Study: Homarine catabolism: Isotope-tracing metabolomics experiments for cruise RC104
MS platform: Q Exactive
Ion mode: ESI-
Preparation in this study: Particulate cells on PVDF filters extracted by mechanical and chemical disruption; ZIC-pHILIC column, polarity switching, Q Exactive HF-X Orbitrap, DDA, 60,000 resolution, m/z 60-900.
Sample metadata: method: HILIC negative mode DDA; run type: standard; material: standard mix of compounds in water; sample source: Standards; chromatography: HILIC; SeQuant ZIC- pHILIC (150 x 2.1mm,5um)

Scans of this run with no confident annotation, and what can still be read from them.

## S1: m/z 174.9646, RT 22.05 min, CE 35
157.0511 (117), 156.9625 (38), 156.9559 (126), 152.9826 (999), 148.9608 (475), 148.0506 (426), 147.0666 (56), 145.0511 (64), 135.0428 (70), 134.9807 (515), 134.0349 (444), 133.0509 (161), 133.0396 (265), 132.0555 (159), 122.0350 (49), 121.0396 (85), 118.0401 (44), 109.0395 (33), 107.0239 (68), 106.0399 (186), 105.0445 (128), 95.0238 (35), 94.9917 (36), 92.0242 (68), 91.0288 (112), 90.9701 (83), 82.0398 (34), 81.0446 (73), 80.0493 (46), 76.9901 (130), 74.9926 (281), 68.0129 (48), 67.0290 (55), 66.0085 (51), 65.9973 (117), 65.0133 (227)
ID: Formula: undetermined. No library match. The spectrum may be mixed.

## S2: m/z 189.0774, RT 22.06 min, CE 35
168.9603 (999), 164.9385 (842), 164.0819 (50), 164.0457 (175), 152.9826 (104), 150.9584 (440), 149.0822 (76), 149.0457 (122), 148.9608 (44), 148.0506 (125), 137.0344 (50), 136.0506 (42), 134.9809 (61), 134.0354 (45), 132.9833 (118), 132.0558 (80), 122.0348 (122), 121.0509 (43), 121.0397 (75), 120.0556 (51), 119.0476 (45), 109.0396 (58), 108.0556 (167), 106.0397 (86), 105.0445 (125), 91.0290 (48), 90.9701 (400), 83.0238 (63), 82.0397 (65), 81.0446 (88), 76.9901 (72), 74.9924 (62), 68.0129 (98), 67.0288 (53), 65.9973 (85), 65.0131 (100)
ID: Fragments with one fitting formula: 109.0396 C5H5N2O-, 105.0445 C6H5N2-, 83.0238 C3H3N2O-, 82.0397 C3H4N3-, 81.0446 C4H5N2-, 68.0129 C3H2NO-, 67.0288 C3H3N2-. Formula: undetermined. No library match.

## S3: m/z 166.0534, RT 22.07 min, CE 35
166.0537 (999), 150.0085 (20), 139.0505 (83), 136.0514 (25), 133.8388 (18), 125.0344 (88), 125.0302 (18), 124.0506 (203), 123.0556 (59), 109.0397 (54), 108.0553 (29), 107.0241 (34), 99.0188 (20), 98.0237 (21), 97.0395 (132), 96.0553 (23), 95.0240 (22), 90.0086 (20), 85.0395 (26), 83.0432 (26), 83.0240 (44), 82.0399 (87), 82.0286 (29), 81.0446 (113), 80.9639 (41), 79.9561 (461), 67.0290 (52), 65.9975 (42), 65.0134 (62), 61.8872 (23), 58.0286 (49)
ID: Fragments with one fitting formula: 58.0286 C2H4NO-. Formula: undetermined. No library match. The spectrum may be mixed.

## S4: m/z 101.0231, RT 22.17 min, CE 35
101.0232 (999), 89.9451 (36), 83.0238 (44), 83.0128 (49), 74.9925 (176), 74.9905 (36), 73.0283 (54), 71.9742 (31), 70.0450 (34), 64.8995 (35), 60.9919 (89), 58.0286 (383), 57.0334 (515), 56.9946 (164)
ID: Composition C4H5O3-; not identified further.

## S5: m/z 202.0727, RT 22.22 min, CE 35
202.0725 (710, C9H8N5O- (precursor)), 184.0625 (86, C9H6N5- loss of H2O), 175.0619 (999, C8H7N4O- loss of HCN), 172.0620 (76, C8H6N5- loss of CH2O), 162.0542 (349, C7H6N4O-•), 161.0460 (145, C7H5N4O- loss of C2H3N), 160.0506 (200, C8H6N3O- loss of CH2N2), 159.0668 (184, C8H7N4- loss of HNCO), 148.0505 (264, C7H6N3O- loss of C2H2N2), 136.0503 (82, C6H6N3O- loss of C3H2N2), 134.0712 (102, C7H8N3- loss of C2N2O), 134.0350 (208, C6H4N3O- loss of C3H4N2), 133.0510 (336, C6H5N4- loss of C3H3NO), 133.0398 (325, C7H5N2O- loss of C2H3N3), 132.0557 (412, C7H6N3- loss of C2H2N2O), 130.0401 (88, C7H4N3- loss of C2H4N2O), 122.0347 (134, C5H4N3O- loss of C4H4N2), 121.0508 (181, C5H5N4- loss of C4H3NO), 121.0396 (95, C6H5N2O- loss of C3H3N3), 120.0433 (133), 119.0240 (154), 118.0399 (116, C6H4N3- loss of C3H4N2O), 109.0395 (86, C5H5N2O- loss of C4H3N3), 107.0238 (159, C5H3N2O- loss of C4H5N3), 106.0399 (321, C5H4N3- loss of C4H4N2O), 105.0448 (141, C6H5N2- loss of C3H3N3O), 93.0445 (163, C5H5N2- loss of C4H3N3O), 92.0242 (77, C4H2N3- loss of C5H6N2O), 91.0290 (99, C5H3N2- loss of C4H5N3O), 83.0239 (81, C3H3N2O- loss of C6H5N3), 82.0400 (370, C3H4N3- loss of C6H4N2O), 74.9926 (124), 66.0085 (135), 65.9973 (225, C3NO- loss of C6H8N4), 65.0134 (354, C3HN2- loss of C6H7N3O), 61.9871 (83)
ID: Ion formula probably C9H8N5O-.

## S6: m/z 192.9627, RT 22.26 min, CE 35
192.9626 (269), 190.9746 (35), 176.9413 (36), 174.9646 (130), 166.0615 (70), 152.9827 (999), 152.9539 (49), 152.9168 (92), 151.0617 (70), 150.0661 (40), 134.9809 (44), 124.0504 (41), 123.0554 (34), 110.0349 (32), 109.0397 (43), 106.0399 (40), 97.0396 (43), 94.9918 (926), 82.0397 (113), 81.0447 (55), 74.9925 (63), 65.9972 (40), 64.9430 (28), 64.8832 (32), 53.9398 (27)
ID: Formula: undetermined. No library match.

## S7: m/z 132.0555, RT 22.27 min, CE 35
132.0557 (920, C7H6N3- (precursor)), 130.0401 (15), 106.0400 (35), 105.0446 (336, C6H5N2- loss of HCN), 94.9248 (11), 93.0000 (18), 91.0290 (999, C5H3N2- loss of C2H3N), 90.0337 (33), 90.0166 (27), 89.0134 (22), 81.0446 (237), 77.8728 (11), 77.0133 (33), 74.9926 (30), 67.0290 (709, C3H3N2- loss of C4H3N), 65.0133 (155, C3HN2- loss of C4H5N), 64.0180 (76, C4H2N- loss of C3H4N2), 62.9123 (14), 58.0286 (19), 50.0024 (39)
ID: Ion formula probably C7H6N3-. The call may need more than this one scan.

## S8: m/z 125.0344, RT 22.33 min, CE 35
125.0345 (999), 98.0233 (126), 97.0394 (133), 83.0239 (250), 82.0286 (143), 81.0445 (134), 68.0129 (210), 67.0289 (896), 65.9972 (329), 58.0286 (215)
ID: Precursor loses CO to 97.0394, C2H2O to 83.0239, HNCO to 82.0286, CO2 to 81.0445. Fragments with one fitting formula: 98.0233 C4H4NO2-, 97.0394 C4H5N2O-, 83.0239 C3H3N2O-, 82.0286 C4H4NO-, 81.0445 C4H5N2-, 68.0129 C3H2NO-, 67.0289 C3H3N2-, 58.0286 C2H4NO-. Formula: undetermined. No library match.

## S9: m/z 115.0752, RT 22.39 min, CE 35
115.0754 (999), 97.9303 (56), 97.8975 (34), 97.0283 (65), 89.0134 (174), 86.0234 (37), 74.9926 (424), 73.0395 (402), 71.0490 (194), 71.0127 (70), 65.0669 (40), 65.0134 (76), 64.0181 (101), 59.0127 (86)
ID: Precursor loses C4H8 to 59.0127. Fragments with one fitting formula: 73.0395 C2H5N2O-, 71.0127 C3H3O2-, 59.0127 C2H3O2-. Formula: undetermined. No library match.

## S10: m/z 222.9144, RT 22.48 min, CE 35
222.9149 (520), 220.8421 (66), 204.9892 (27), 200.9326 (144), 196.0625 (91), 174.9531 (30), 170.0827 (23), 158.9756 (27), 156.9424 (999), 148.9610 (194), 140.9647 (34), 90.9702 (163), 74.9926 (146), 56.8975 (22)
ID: Likely inorganic or metal-containing ion.

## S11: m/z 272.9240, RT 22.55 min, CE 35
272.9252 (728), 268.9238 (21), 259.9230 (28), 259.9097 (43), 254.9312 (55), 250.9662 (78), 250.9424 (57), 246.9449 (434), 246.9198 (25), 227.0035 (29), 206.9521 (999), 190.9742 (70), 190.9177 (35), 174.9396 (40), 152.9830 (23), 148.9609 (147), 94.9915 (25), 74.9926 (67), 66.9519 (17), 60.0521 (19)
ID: Likely inorganic or metal-containing ion.

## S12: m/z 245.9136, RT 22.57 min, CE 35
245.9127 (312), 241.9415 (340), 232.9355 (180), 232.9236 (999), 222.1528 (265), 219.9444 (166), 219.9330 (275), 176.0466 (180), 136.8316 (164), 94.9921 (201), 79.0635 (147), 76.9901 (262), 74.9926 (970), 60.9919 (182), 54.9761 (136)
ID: Likely inorganic or metal-containing ion.

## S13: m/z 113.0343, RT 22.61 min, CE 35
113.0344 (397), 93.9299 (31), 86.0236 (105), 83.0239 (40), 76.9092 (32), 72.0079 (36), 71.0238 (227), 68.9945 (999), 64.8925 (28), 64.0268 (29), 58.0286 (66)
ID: Precursor loses HCN to 86.0236, C2H2O to 71.0238. Fragments with one fitting formula: 86.0236 C3H4NO2-, 71.0238 C2H3N2O-, 58.0286 C2H4NO-. Formula: undetermined. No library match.

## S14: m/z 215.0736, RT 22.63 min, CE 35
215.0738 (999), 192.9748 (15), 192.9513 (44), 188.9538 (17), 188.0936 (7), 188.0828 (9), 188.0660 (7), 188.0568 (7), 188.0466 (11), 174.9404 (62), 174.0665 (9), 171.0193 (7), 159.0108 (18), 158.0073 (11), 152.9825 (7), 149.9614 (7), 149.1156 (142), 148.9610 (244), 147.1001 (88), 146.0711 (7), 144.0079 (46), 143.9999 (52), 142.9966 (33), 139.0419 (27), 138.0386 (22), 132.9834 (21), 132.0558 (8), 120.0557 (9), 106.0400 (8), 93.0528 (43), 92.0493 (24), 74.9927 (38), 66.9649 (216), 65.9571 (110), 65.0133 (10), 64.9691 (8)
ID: Formula: undetermined. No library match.

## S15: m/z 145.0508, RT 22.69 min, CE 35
145.0510 (469, C7H5N4- (precursor)), 130.0273 (26), 119.0239 (22), 118.0399 (999, C6H4N3- loss of HCN), 105.0320 (34), 104.0243 (28), 100.9247 (32), 92.0242 (27), 77.0133 (95, C4HN2- loss of C3H4N2), 74.0075 (14), 67.9310 (13), 65.9973 (21), 65.0133 (57, C3HN2- loss of C4H4N2), 64.0181 (31), 52.0766 (14)
ID: Ion C7H5N4-, likely [M-H]- of C7H6N4; structure open.

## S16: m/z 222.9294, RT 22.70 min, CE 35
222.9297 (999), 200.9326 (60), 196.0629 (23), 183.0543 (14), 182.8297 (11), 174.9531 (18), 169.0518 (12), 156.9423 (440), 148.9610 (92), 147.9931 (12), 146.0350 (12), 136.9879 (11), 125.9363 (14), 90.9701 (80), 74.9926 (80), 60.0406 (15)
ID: Likely inorganic or metal-containing ion. The spectrum may be mixed.
